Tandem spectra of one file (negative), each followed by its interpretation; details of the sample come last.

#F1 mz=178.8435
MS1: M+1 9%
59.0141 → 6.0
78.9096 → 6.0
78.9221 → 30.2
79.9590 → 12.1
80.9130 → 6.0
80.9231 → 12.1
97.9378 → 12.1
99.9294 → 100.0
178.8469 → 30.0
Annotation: Likely inorganic or metal-containing ion. It comes off at 1.1 min.

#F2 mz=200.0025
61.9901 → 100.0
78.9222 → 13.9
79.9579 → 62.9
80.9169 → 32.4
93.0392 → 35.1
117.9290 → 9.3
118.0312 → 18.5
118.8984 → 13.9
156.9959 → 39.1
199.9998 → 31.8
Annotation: Tentative composition C7H6NO4S-. Much of the strong signal is not assigned to this ion. It comes off at 1.2 min.

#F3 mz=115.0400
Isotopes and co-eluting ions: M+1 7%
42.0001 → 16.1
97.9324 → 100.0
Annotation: C5H7O3-; most likely C5H8O3 as [M-H]-. No structure assigned. Much of the strong signal is not assigned to this ion. It comes off at 1.2 min.

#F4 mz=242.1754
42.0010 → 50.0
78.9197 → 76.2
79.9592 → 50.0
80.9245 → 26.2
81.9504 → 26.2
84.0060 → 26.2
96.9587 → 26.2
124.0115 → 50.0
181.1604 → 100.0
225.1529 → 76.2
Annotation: Tentative composition C13H24NO3-. The call may need more than this one scan. Much of the strong signal is not assigned to this ion. The spectrum may be mixed. It comes off at 1.3 min.

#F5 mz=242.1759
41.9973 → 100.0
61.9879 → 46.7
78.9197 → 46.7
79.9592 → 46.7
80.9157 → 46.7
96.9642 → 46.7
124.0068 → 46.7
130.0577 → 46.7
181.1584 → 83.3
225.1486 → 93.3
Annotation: Tentative composition C13H24NO3-. Much of the strong signal is not assigned to this ion. It comes off at 1.3 min.

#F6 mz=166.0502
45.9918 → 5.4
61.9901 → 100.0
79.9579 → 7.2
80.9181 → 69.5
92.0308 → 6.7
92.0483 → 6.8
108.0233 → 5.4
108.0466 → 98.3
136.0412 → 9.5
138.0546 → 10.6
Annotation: Ion formula C8H8NO3-; adduct and structure open. Much of the strong signal is not assigned to this ion. It comes off at 1.3 min.

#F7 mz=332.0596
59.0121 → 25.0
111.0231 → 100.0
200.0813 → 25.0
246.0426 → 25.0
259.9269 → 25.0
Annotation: [M+Cl]- of C11H15N5O3S; probably 5'-methylthioadenosine, CSCC1OC(n2cnc3c(N)ncnc32)C(O)C1O or a near isomer. This ion alone may not settle the call. It comes off at 1.4 min.

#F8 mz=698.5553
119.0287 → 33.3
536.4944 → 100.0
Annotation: Likely the lipid HexCer 34:1;O2 (C40H77NO8, [M-H]-). A better scan would help confirm this. It comes off at 1.4 min.

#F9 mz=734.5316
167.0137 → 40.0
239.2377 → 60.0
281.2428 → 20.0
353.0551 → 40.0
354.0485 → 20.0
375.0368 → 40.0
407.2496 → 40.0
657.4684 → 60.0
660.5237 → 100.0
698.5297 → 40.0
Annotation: Tentative composition C40H77ClNO8-. This ion alone may not settle the call. The spectrum may be mixed. It comes off at 1.4 min.

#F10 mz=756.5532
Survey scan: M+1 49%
281.2474 → 33.3 (C18H33O2-)
375.0068 → 33.3
756.5438 → 100.0
756.5630 → 66.7 (C42H79NO8P- precursor)
Annotation: Tentatively the lipid PC 34:2 (C42H80NO8P, [M-H]-). This ion alone may not settle the call. It comes off at 1.4 min.

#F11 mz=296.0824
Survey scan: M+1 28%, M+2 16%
61.9890 → 3.9
79.9566 → 3.9
107.0353 → 3.9
129.0516 → 5.9
129.0580 → 3.9
134.0474 → 100.0 (C5H4N5-)
208.0130 → 3.9
Annotation: [M-H]- of C11H15N5O3S; best candidate, uncertain: 5'-methylthioadenosine, CSCC1OC(n2cnc3c(N)ncnc32)C(O)C1O. It comes off at 1.4 min.
Ranked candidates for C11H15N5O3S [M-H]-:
5'-methylthioadenosine, CSCC1OC(n2cnc3c(N)ncnc32)C(O)C1O, p=51%
something else, p=49%

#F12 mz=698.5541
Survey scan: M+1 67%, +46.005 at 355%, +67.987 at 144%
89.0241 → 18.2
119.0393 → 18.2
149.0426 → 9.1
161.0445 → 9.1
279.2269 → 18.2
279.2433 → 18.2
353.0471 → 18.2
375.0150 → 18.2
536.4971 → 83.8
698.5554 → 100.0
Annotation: C40H76NO8-; most likely C40H77NO8 as [M-H]-. No structure assigned. It comes off at 1.4 min.

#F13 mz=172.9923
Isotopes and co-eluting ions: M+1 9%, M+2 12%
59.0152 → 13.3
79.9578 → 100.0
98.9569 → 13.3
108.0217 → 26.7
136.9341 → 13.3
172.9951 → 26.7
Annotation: Candidate ion formulas, none certain: C6H5O4S- (score 0.45, explains 72%). Fragments with one fitting formula: 59.0152 C2H3O2-. It comes off at 1.5 min.

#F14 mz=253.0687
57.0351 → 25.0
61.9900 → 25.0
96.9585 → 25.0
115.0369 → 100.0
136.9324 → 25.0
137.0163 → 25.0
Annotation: Fragments with one fitting formula: 57.0351 C3H5O-. It comes off at 1.5 min.

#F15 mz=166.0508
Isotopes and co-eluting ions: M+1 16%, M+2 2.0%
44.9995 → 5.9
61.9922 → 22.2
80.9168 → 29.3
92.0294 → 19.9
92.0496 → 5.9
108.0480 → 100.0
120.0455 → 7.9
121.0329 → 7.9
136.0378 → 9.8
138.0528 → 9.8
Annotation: Ion formula C8H8NO3-; adduct and structure open. A better scan would help confirm this. Much of the strong signal is not assigned to this ion. It comes off at 1.5 min.

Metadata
Organism: Homo sapiens
Acquired on: ABI Sciex 6600 TripleTOF
Sample: material: Cultured cells; strain: PLC/PRF/5 (PLC) hepatocellular carcinoma cell line; genotype: circLARP2 knockout; chromatography: HILIC; ACQUITY UPLC BEH Amide (100 x 2.1mm,1.7um)
Dataset: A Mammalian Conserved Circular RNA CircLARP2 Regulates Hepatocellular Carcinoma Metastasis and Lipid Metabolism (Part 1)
